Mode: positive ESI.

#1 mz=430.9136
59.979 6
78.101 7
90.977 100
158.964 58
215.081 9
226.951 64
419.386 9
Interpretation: Probably not a sample metabolite as such: salt cluster ion, C6H6O12Na7+. Confidence 0.84. Elutes at 8.6 min.

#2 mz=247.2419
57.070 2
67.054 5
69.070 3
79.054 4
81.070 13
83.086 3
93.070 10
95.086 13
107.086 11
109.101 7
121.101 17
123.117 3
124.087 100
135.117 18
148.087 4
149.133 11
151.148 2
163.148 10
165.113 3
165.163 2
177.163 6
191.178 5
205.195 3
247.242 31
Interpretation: Composition C18H31+; not identified further. Elutes at 8.4 min.

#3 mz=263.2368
57.070 12 C4H9+
67.055 28 C5H7+
69.070 13 C5H9+
71.086 8 C5H11+
81.070 57 C6H9+
83.086 11 C6H11+
91.054 8 C7H7+
93.070 20 C7H9+
95.085 58 C7H11+
105.070 13 C8H9+
107.086 14 C8H11+
109.101 37 C8H13+
119.085 16 C9H11+
121.101 22 C9H13+
123.117 23 C9H15+
133.101 24 C10H13+
135.117 16 C10H15+
137.133 10 C10H17+
147.117 21 C11H15+
149.132 17 C11H17+
151.148 6 C11H19+
161.132 18 C12H17+
163.148 14 C12H19+
165.164 10 C12H21+
175.148 13 C13H19+
189.164 9 C14H21+
245.226 60 C18H29+
263.237 100 C18H31O+ (precursor)
Interpretation: Composition C18H31O+; not identified further. Class: Fatty Acyls. Confidence 1.00. Elutes at 7.9 min.

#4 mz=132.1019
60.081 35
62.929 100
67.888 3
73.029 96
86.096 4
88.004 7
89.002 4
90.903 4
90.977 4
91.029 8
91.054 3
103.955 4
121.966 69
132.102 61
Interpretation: C6H14NO2+; most likely C6H14NO2 as [M]+. No structure assigned. Elutes at 8.6 min.

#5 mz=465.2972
50.232 5
50.817 5
53.122 4
57.485 5
429.276 27
447.286 100 C28H40NaO3+
465.297 19 C28H42NaO4+ (precursor)
Interpretation: Ion formula probably C28H42NaO4+. This ion alone may not settle the call. Confidence 0.86. Elutes at 8.0 min.

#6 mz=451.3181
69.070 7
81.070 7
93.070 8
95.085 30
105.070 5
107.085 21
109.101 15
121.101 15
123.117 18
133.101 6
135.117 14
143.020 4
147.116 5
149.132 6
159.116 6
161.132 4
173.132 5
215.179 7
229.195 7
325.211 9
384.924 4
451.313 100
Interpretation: Small ions: 161.132 C12H17+, 159.116 C12H15+, 149.132 C11H17+, 135.117 C10H15+, 133.101 C10H13+, 123.117 C9H15+, 121.101 C9H13+, 109.101 C8H13+, 107.085 C8H11+, 105.070 C8H9+, 95.085 C7H11+, 93.070 C7H9+, 81.070 C6H9+, 69.070 C5H9+. Ranked ion formulas (unconfirmed): C23H48O6P+ (score 0.48, explains 84%). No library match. Elutes at 7.9 min.

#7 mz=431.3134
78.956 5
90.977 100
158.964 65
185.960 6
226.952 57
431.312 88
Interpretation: Composition C25H44NaO4+; not identified further. This ion alone may not settle the call. Much of the strong signal is not assigned to this ion. Elutes at 8.6 min.

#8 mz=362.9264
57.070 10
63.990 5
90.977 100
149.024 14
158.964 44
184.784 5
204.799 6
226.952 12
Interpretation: Probably not a sample metabolite as such: salt cluster ion, C5H5O10Na6+. Confidence 0.94. Elutes at 8.6 min.

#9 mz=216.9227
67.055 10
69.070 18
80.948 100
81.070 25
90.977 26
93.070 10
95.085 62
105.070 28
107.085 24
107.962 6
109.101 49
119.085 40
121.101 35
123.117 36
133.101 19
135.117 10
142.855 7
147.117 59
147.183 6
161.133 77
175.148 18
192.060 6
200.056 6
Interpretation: Probably not a sample metabolite as such: salt cluster ion, C2H2O4ClNa4+. A better scan would help confirm this. Confidence 0.95. Elutes at 8.1 min.

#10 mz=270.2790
52.068 3
57.070 12 C4H9+
71.086 13 C5H11+
123.915 4
158.154 13 C9H20NO+
240.126 18
252.125 12
270.279 100 C17H36NO+ (precursor)
Interpretation: C17H36NO+; most likely C17H35NO as [M+H]+. No structure assigned. Confidence 0.87. Elutes at 7.9 min.
Ranked candidates for C17H35NO [M+H]+: N-octylnonanamide, CCCCCCCCNC(=O)CCCCCCCC 0.07; N,N-bis(2-ethylhexyl)formamide, CCCCC(CC)CN(C=O)CC(CC)CCCC 0.06; other 0.87

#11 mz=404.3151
57.070 3
71.086 4
85.874 3
88.901 3
120.081 100 C8H10N+
166.086 84 C9H12NO2+
196.848 3
404.314 11 C25H42NO3+ (precursor)
Interpretation: Likely Phe-C16:0, CCCCCCCCCCCCCCCC(=O)NC(Cc1ccccc1)C(=O)O or a close isomer (C25H41NO3, [M+H]+). Class: Carboxylic acids and derivatives. Confidence 0.83. Elutes at 8.2 min.
Ranked candidates for C25H41NO3 [M+H]+: Phe-C16:0, CCCCCCCCCCCCCCCC(=O)NC(Cc1ccccc1)C(=O)O 0.83; other 0.17

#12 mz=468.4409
57.070 5 C4H9+
62.060 27 C2H8NO+
81.070 6 C6H9+
83.086 4 C6H11+
84.081 6 C5H10N+
85.065 12 C5H9O+
102.091 32 C5H12NO+
123.117 7 C9H15+
128.107 3
188.070 4
311.294 75 C20H39O2+
328.320 12 C20H42NO2+
368.352 97 C23H46NO2+
412.376 3
468.441 100 C29H58NO3+ (precursor)
Interpretation: Likely CCCCCCCCCCCCCCCCCC(=O)OCCN1C(C)(C)CC(O)CC1(C)C or a close isomer (C29H57NO3, [M+H]+). Confidence 0.72. Elutes at 8.1 min.
Ranked candidates for C29H57NO3 [M+H]+: CCCCCCCCCCCCCCCCCC(=O)OCCN1C(C)(C)CC(O)CC1(C)C 0.72; other 0.28

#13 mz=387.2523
55.055 15 C4H7+
67.055 43 C5H7+
69.070 21 C5H9+
81.070 22 C6H9+
91.054 24 C7H7+
93.070 16 C7H9+
95.013 24 C5H3O2+
95.049 19 C6H7O+
95.085 23 C7H11+
105.070 20 C8H9+
107.049 33 C7H7O+
107.085 27 C8H11+
109.101 100 C8H13+
117.070 20 C9H9+
119.086 30 C9H11+
123.044 37 C7H7O2+
131.085 27 C10H11+
133.101 39 C10H13+
145.101 13 C11H13+
149.096 17 C10H13O+
159.116 14 C12H15+
163.075 15 C10H11O2+
173.132 74 C13H17+
175.148 21 C13H19+
201.127 21 C14H17O+
219.138 45 C14H19O2+
221.153 14 C14H21O2+
327.228 15
Interpretation: Composition C24H35O4+; not identified further. A better scan would help confirm this. Confidence 0.91. Elutes at 7.9 min.

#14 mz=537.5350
281.295 33 C18H37N2+
282.279 100 C18H36NO+
299.306 18 C18H39N2O+
431.782 3
509.294 4
537.531 3 C34H69N2O2+ (precursor)
Interpretation: Likely N-[2-(hexadecanoylamino)ethyl]hexadecanamide, CCCCCCCCCCCCCCCC(=O)NCCNC(=O)CCCCCCCCCCCCCCC or a close isomer (C34H68N2O2, [M+H]+). Confidence 0.73. Elutes at 8.3 min.
Ranked candidates for C34H68N2O2 [M+H]+: N-[2-(hexadecanoylamino)ethyl]hexadecanamide, CCCCCCCCCCCCCCCC(=O)NCCNC(=O)CCCCCCCCCCCCCCC 0.73; 2-hexyl-N-[2-(2-hexyldecanoylamino)ethyl]decanamide, CCCCCCCCC(CCCCCC)C(=O)NCCNC(=O)C(CCCCCC)CCCCCCCC 0.04; other 0.23

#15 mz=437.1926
69.070 8 C5H9+
90.977 12
93.070 7 C7H9+
95.085 10 C7H11+
107.085 12 C8H11+
109.101 14 C8H13+
119.085 7 C9H11+
121.101 10 C9H13+
123.117 8 C9H15+
127.112 11 C8H15O+
133.101 9 C10H13+
145.101 11 C11H13+
147.116 9 C11H15+
159.117 16 C12H15+
161.133 6 C12H17+
173.133 6 C13H17+
175.147 6 C13H19+
187.148 9 C14H19+
189.163 8 C14H21+
201.164 20 C15H21+
203.180 11 C15H23+
213.163 7 C16H21+
215.180 8 C16H23+
223.147 9
301.212 38
395.296 7
419.331 10
437.194 100 C24H30NaO6+ (precursor)
Interpretation: Ion formula probably C24H30NaO6+. This ion alone may not settle the call. Confidence 0.81. Elutes at 8.3 min.

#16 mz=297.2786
55.055 36 C4H7+
57.070 70 C4H9+
67.055 37 C5H7+
69.070 100 C5H9+
71.086 51 C5H11+
79.054 22 C6H7+
81.070 79 C6H9+
83.086 91 C6H11+
85.101 29 C6H13+
93.070 40 C7H9+
95.085 79 C7H11+
97.065 33 C6H9O+
97.101 80 C7H13+
107.085 52 C8H11+
109.101 52 C8H13+
111.080 23 C7H11O+
111.117 42 C8H15+
121.101 69 C9H13+
123.117 22 C9H15+
125.096 25 C8H13O+
135.117 82 C10H15+
139.112 17 C9H15O+
149.132 64 C11H17+
163.148 35 C12H19+
177.164 25
191.179 15
247.242 85 C18H31+
265.252 55 C18H33O+
Interpretation: A weak lead: FA 18:1 methyl ester, C19H36O2, [M+H]+. Confidence 0.65. Elutes at 8.0 min.

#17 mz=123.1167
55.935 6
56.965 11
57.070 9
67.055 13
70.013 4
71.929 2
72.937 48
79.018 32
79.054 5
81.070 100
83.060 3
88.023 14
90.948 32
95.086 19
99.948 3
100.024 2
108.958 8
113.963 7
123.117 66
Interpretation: Composition C9H15+; not identified further. This ion alone may not settle the call. Elutes at 7.9 min.

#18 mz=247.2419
55.055 6 C4H7+
57.070 5 C4H9+
67.055 15 C5H7+
69.070 8 C5H9+
71.086 3
79.054 13 C6H7+
81.070 26 C6H9+
83.086 7 C6H11+
93.070 24 C7H9+
95.085 29 C7H11+
97.101 5 C7H13+
107.085 27 C8H11+
109.101 13 C8H13+
121.101 45 C9H13+
123.117 8 C9H15+
124.087 100
135.117 41 C10H15+
137.132 3
148.087 4
149.132 26 C11H17+
151.148 4
163.148 16 C12H19+
165.163 3
177.164 8 C13H21+
191.179 7 C14H23+
205.195 3
247.242 62 C18H31+ (precursor)
Interpretation: Composition C18H31+; not identified further. Confidence 1.00. Elutes at 8.0 min.
Ranked candidates: octadeca-7,9,12-trien-6-ol, CCCCCC=CCC=CC=CC(O)CCCCC as [M+H-H2O]+ 0.16; octadeca-9,12,15-trien-8-ol, CCC=CCC=CCC=CC(O)CCCCCCC as [M+H-H2O]+ 0.08; octadeca-3,6,9,12-tetraene, CCC=CCC=CCC=CCC=CCCCCC as [M+H]+ 0.06; other 0.70

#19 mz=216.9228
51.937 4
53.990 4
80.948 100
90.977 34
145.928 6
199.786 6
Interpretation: Likely inorganic or metal-containing ion. Confidence 0.65. Elutes at 8.6 min.

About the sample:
Source given for the study: environmental samples
Instrument: Q Exactive
Preparation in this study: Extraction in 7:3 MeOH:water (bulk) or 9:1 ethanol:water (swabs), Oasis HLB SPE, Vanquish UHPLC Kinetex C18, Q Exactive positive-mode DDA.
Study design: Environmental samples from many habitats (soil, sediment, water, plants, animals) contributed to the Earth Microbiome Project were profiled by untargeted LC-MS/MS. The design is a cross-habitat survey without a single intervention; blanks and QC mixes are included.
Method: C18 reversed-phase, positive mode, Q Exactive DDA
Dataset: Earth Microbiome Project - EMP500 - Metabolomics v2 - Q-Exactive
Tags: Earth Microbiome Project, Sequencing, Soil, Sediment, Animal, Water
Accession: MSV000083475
